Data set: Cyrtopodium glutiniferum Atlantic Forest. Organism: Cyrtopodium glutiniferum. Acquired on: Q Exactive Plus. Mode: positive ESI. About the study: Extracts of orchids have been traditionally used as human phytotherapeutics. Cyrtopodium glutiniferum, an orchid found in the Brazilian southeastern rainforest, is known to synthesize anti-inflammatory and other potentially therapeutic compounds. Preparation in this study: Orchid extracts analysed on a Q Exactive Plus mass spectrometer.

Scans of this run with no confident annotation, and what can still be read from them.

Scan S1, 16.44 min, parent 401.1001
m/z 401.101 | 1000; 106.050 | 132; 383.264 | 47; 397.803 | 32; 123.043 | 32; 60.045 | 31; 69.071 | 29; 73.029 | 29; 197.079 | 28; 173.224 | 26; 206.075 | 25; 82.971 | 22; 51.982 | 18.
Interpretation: By mass alone: 106.050 C3H8NO3+, 73.029 C3H5O2+, 60.045 C2H6NO+.

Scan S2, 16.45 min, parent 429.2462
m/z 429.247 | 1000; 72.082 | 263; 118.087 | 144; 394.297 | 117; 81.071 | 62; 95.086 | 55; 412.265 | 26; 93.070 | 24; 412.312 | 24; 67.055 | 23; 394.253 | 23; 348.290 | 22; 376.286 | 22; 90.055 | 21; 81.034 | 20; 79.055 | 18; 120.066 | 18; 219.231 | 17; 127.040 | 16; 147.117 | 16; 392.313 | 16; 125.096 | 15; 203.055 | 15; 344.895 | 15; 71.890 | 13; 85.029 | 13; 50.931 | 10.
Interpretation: By mass alone: 147.117 C11H15+, 127.040 C6H7O3+, 125.096 C8H13O+, 120.066 C4H10NO3+, 118.087 C5H12NO2+, 95.086 C7H11+, 93.070 C7H9+, 90.055 C3H8NO2+, 81.071 C6H9+, 81.034 C5H5O+, 79.055 C6H7+, 67.055 C5H7+.

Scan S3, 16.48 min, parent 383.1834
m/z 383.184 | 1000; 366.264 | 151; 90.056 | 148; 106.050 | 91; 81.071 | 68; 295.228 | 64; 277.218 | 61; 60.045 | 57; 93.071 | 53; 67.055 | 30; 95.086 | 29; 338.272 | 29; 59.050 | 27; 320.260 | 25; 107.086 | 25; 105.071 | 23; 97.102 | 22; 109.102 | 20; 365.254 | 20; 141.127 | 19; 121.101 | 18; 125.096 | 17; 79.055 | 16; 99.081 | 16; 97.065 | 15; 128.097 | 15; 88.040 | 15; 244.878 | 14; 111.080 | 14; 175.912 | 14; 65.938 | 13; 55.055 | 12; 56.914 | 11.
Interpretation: By mass alone: 121.101 C9H13+, 109.102 C8H13+, 107.086 C8H11+, 106.050 C3H8NO3+, 105.071 C8H9+, 99.081 C6H11O+, 97.102 C7H13+, 97.065 C6H9O+, 95.086 C7H11+, 93.071 C7H9+, 90.056 C3H8NO2+, 88.040 C3H6NO2+, 81.071 C6H9+, 79.055 C6H7+, 60.045 C2H6NO+.
